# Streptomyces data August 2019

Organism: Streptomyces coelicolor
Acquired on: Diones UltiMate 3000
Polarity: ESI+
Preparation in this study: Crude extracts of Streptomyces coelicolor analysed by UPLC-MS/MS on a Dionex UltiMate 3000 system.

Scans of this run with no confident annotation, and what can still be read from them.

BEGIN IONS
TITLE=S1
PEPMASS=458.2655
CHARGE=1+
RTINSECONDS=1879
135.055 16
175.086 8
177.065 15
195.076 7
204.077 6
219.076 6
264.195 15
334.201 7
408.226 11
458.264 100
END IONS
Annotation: C25H36N3O5+; most likely C25H35N3O5 as [M+H]+. No structure assigned.
Peaks:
135.055 C7H7N2O+
175.086 C10H11N2O+
177.065 C9H9N2O2+
195.076 C9H11N2O3+
204.077 C10H10N3O2+
219.076 C11H11N2O3+
264.195 C16H26NO2+
334.201 C19H28NO4+
408.226 C24H30N3O3+ (CH6O2 lost)
458.264 precursor

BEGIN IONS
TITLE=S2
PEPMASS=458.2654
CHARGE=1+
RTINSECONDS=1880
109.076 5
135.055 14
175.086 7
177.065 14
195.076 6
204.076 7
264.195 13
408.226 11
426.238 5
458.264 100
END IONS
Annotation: C25H36N3O5+; most likely C25H35N3O5 as [M+H]+. No structure assigned.
Peaks:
109.076 C6H9N2+
135.055 C7H7N2O+
175.086 C10H11N2O+
177.065 C9H9N2O2+
195.076 C9H11N2O3+
204.076 C10H10N3O2+
264.195 C16H26NO2+
408.226 C24H30N3O3+ (CH6O2 lost)
426.238 C24H32N3O4+ (CH4O lost)
458.264 precursor

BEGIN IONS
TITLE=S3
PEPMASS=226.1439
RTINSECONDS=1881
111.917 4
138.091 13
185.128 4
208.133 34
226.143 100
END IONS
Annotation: C12H20NO3+; most likely C12H19NO3 as [M+H]+. No structure assigned.
Peaks:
138.091 C8H12NO+ (C4H8O2 lost)
208.133 C12H18NO2+ (H2O lost)
226.143 precursor

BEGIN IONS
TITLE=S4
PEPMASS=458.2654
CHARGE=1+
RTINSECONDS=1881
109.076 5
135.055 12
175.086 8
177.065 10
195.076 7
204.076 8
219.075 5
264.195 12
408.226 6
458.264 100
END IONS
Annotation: C25H36N3O5+; most likely C25H35N3O5 as [M+H]+. No structure assigned.
Peaks:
109.076 C6H9N2+
135.055 C7H7N2O+
175.086 C10H11N2O+
177.065 C9H9N2O2+
195.076 C9H11N2O3+
204.076 C10H10N3O2+
219.075 C11H11N2O3+
264.195 C16H26NO2+
408.226 C24H30N3O3+ (CH6O2 lost)
458.264 precursor

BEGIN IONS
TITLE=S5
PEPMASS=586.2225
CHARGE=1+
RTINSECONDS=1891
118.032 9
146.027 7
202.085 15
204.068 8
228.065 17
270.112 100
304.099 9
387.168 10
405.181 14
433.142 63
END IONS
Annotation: Tentative formulas, best first: C29H36N3O8S+ (100% of fragment height). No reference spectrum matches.

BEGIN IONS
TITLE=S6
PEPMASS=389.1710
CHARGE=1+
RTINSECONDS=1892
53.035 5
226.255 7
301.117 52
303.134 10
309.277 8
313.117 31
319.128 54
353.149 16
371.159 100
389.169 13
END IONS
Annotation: Best ion formula, uncertain: C20H25N2O6+.
Peaks:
301.117 C16H17N2O4+ (C4H8O2 lost)
303.134 C16H19N2O4+ (C4H6O2 lost)
313.117 C17H17N2O4+ (C3H8O2 lost)
319.128 C16H19N2O5+ (C4H6O lost)
353.149 C20H21N2O4+ (2 H2O lost)
371.159 C20H23N2O5+ (H2O lost)
389.169 precursor

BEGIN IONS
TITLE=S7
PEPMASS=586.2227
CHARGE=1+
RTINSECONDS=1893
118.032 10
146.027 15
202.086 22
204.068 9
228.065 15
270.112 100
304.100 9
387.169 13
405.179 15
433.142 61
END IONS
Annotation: Tentative formulas, best first: C29H36N3O8S+ (100% of fragment height). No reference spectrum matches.

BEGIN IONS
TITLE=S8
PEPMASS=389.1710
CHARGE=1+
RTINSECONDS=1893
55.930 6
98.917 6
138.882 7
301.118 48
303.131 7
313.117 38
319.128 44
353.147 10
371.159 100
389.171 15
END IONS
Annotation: Best ion formula, uncertain: C20H25N2O6+.
Peaks:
301.118 C16H17N2O4+ (C4H8O2 lost)
303.131 C16H19N2O4+ (C4H6O2 lost)
313.117 C17H17N2O4+ (C3H8O2 lost)
319.128 C16H19N2O5+ (C4H6O lost)
353.147 C20H21N2O4+ (2 H2O lost)
371.159 C20H23N2O5+ (H2O lost)
389.171 precursor

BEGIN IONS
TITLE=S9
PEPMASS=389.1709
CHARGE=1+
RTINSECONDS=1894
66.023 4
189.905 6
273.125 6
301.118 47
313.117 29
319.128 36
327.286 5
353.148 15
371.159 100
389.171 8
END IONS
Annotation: Best ion formula, uncertain: C20H25N2O6+.
Peaks:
273.125 C15H17N2O3+
301.118 C16H17N2O4+ (C4H8O2 lost)
313.117 C17H17N2O4+ (C3H8O2 lost)
319.128 C16H19N2O5+ (C4H6O lost)
353.148 C20H21N2O4+ (2 H2O lost)
371.159 C20H23N2O5+ (H2O lost)
389.171 precursor

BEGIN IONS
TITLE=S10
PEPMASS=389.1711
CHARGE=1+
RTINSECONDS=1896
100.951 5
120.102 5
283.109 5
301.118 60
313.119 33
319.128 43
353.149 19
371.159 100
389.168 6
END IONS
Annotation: Best ion formula, uncertain: C20H25N2O6+.
Peaks:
120.102 C5H14NO2+
283.109 C16H15N2O3+
301.118 C16H17N2O4+ (C4H8O2 lost)
313.119 C17H17N2O4+ (C3H8O2 lost)
319.128 C16H19N2O5+ (C4H6O lost)
353.149 C20H21N2O4+ (2 H2O lost)
371.159 C20H23N2O5+ (H2O lost)
389.168 precursor

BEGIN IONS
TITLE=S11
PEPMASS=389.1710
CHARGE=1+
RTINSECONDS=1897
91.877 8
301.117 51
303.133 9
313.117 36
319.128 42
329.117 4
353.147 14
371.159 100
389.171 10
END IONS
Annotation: Best ion formula, uncertain: C20H25N2O6+.
Peaks:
301.117 C16H17N2O4+ (C4H8O2 lost)
303.133 C16H19N2O4+ (C4H6O2 lost)
313.117 C17H17N2O4+ (C3H8O2 lost)
319.128 C16H19N2O5+ (C4H6O lost)
353.147 C20H21N2O4+ (2 H2O lost)
371.159 C20H23N2O5+ (H2O lost)
389.171 precursor

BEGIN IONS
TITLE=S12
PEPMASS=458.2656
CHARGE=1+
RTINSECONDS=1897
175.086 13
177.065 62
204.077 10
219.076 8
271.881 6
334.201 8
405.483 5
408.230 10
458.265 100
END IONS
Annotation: Best ion formula, uncertain: C25H36N3O5+. A better scan would help confirm this.
Peaks:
175.086 C10H11N2O+
177.065 C9H9N2O2+
204.077 C10H10N3O2+
219.076 C11H11N2O3+
334.201 C19H28NO4+
408.230 C24H30N3O3+ (CH6O2 lost)
458.265 precursor

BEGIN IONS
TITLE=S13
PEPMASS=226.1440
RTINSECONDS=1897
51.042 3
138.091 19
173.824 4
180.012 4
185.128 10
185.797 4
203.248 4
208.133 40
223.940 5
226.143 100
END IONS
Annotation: C12H20NO3+; most likely C12H19NO3 as [M+H]+. No structure assigned. A better scan would help confirm this.
Peaks:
138.091 C8H12NO+ (C4H8O2 lost)
208.133 C12H18NO2+ (H2O lost)
226.143 precursor

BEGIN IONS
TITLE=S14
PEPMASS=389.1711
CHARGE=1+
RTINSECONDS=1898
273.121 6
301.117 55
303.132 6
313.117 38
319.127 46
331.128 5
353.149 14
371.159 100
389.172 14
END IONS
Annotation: Best ion formula, uncertain: C20H25N2O6+.
Peaks:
301.117 C16H17N2O4+ (C4H8O2 lost)
303.132 C16H19N2O4+ (C4H6O2 lost)
313.117 C17H17N2O4+ (C3H8O2 lost)
319.127 C16H19N2O5+ (C4H6O lost)
331.128 C17H19N2O5+ (C3H6O lost)
353.149 C20H21N2O4+ (2 H2O lost)
371.159 C20H23N2O5+ (H2O lost)
389.172 precursor

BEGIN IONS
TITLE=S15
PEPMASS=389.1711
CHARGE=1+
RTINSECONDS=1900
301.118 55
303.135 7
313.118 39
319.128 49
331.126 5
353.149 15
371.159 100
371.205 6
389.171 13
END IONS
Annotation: Best ion formula, uncertain: C20H25N2O6+.
Peaks:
301.118 C16H17N2O4+ (C4H8O2 lost)
303.135 C16H19N2O4+ (C4H6O2 lost)
313.118 C17H17N2O4+ (C3H8O2 lost)
319.128 C16H19N2O5+ (C4H6O lost)
331.126 C17H19N2O5+ (C3H6O lost)
353.149 C20H21N2O4+ (2 H2O lost)
371.159 C20H23N2O5+ (H2O lost)
389.171 precursor

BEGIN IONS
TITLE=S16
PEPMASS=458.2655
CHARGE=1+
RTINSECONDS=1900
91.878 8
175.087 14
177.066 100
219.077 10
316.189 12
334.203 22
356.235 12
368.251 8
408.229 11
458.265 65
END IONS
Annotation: Best ion formula, uncertain: C25H36N3O5+. A better scan would help confirm this.
Peaks:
175.087 C10H11N2O+
177.066 C9H9N2O2+
219.077 C11H11N2O3+
334.203 C19H28NO4+
356.235 C21H30N3O2+
408.229 C24H30N3O3+ (CH6O2 lost)
458.265 precursor

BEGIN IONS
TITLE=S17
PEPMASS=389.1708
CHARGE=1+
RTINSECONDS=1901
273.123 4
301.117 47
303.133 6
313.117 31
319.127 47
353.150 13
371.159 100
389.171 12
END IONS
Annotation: Best ion formula, uncertain: C20H25N2O6+.
Peaks:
273.123 C15H17N2O3+
301.117 C16H17N2O4+ (C4H8O2 lost)
303.133 C16H19N2O4+ (C4H6O2 lost)
313.117 C17H17N2O4+ (C3H8O2 lost)
319.127 C16H19N2O5+ (C4H6O lost)
353.150 C20H21N2O4+ (2 H2O lost)
371.159 C20H23N2O5+ (H2O lost)
389.171 precursor

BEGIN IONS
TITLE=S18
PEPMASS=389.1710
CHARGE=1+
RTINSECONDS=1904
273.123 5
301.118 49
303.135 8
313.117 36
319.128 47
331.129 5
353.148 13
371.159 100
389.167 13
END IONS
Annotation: Best ion formula, uncertain: C20H25N2O6+.
Peaks:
273.123 C15H17N2O3+
301.118 C16H17N2O4+ (C4H8O2 lost)
303.135 C16H19N2O4+ (C4H6O2 lost)
313.117 C17H17N2O4+ (C3H8O2 lost)
319.128 C16H19N2O5+ (C4H6O lost)
331.129 C17H19N2O5+ (C3H6O lost)
353.148 C20H21N2O4+ (2 H2O lost)
371.159 C20H23N2O5+ (H2O lost)
389.167 precursor

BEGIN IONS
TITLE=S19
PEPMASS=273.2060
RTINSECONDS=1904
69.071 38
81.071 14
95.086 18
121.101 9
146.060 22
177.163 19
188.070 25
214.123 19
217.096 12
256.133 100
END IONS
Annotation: Fragments with one fitting formula: 95.086 C7H11+, 81.071 C6H9+, 69.071 C5H9+. No formula scored well. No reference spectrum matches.

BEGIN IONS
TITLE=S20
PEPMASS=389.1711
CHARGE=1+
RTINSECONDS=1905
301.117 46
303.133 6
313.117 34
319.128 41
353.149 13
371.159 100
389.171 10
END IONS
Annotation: Best ion formula, uncertain: C20H25N2O6+.
Peaks:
301.117 C16H17N2O4+ (C4H8O2 lost)
303.133 C16H19N2O4+ (C4H6O2 lost)
313.117 C17H17N2O4+ (C3H8O2 lost)
319.128 C16H19N2O5+ (C4H6O lost)
353.149 C20H21N2O4+ (2 H2O lost)
371.159 C20H23N2O5+ (H2O lost)
389.171 precursor

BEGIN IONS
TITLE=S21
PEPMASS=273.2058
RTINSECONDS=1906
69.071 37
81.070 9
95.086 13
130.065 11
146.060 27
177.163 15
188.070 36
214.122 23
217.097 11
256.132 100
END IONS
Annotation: Fragments with one fitting formula: 130.065 C9H8N+, 95.086 C7H11+, 81.070 C6H9+, 69.071 C5H9+. No formula scored well. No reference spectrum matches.

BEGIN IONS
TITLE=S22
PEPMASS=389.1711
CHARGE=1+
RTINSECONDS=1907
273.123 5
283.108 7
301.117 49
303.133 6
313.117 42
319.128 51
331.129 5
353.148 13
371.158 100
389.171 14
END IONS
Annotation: Best ion formula, uncertain: C20H25N2O6+.
Peaks:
273.123 C15H17N2O3+
283.108 C16H15N2O3+
301.117 C16H17N2O4+ (C4H8O2 lost)
303.133 C16H19N2O4+ (C4H6O2 lost)
313.117 C17H17N2O4+ (C3H8O2 lost)
319.128 C16H19N2O5+ (C4H6O lost)
331.129 C17H19N2O5+ (C3H6O lost)
353.148 C20H21N2O4+ (2 H2O lost)
371.158 C20H23N2O5+ (H2O lost)
389.171 precursor

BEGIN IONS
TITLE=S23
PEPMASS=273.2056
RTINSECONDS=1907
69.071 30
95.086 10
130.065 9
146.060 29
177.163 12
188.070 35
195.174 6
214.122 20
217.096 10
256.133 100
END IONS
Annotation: Fragments with one fitting formula: 130.065 C9H8N+, 95.086 C7H11+, 69.071 C5H9+. No formula scored well. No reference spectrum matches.

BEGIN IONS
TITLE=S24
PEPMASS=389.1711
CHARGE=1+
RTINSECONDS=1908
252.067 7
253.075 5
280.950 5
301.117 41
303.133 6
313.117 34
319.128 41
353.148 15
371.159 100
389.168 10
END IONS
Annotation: Best ion formula, uncertain: C20H25N2O6+.
Peaks:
301.117 C16H17N2O4+ (C4H8O2 lost)
303.133 C16H19N2O4+ (C4H6O2 lost)
313.117 C17H17N2O4+ (C3H8O2 lost)
319.128 C16H19N2O5+ (C4H6O lost)
353.148 C20H21N2O4+ (2 H2O lost)
371.159 C20H23N2O5+ (H2O lost)
389.168 precursor

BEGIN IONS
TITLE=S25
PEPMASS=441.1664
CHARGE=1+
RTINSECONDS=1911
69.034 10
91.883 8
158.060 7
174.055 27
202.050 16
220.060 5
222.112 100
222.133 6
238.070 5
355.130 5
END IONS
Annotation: Best ion formula, uncertain: C23H25N2O7+.
Peaks:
69.034 C4H5O+
158.060 C10H8NO+
174.055 C10H8NO2+
202.050 C11H8NO3+
220.060 C11H10NO4+
222.112 C12H16NO3+
238.070 C11H12NO5+
355.130 C19H19N2O5+ (C4H6O2 lost)

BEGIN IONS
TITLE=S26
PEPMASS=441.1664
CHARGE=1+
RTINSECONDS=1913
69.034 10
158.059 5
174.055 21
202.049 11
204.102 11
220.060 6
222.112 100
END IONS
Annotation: Best ion formula, uncertain: C23H25N2O7+.
Peaks:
69.034 C4H5O+
158.059 C10H8NO+
174.055 C10H8NO2+
202.049 C11H8NO3+
204.102 C12H14NO2+
220.060 C11H10NO4+
222.112 C12H16NO3+

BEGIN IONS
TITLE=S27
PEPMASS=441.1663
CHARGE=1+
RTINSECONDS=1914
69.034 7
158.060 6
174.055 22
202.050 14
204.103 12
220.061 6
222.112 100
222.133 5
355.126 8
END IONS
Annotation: Best ion formula, uncertain: C23H25N2O7+.
Peaks:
69.034 C4H5O+
158.060 C10H8NO+
174.055 C10H8NO2+
202.050 C11H8NO3+
204.103 C12H14NO2+
220.061 C11H10NO4+
222.112 C12H16NO3+
355.126 C19H19N2O5+ (C4H6O2 lost)

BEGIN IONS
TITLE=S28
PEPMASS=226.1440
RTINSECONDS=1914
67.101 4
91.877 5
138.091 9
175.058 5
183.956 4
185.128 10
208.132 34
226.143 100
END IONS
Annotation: C12H20NO3+; most likely C12H19NO3 as [M+H]+. No structure assigned. A better scan would help confirm this.
Peaks:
138.091 C8H12NO+ (C4H8O2 lost)
208.132 C12H18NO2+ (H2O lost)
226.143 precursor

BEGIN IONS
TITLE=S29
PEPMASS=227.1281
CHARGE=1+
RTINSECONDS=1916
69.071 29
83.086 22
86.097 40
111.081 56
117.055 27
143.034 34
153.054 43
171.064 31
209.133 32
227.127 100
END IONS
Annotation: Losses from the precursor: C4H8 to 171.064. Fragments with one fitting formula: 86.097 C5H12N+, 83.086 C6H11+, 69.071 C5H9+. No formula scored well. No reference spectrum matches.

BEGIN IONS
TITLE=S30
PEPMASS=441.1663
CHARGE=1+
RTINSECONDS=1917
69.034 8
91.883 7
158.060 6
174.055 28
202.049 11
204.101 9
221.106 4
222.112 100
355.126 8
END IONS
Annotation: Best ion formula, uncertain: C23H25N2O7+.
Peaks:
69.034 C4H5O+
158.060 C10H8NO+
174.055 C10H8NO2+
202.049 C11H8NO3+
204.101 C12H14NO2+
221.106 C15H13N2+
222.112 C12H16NO3+
355.126 C19H19N2O5+ (C4H6O2 lost)
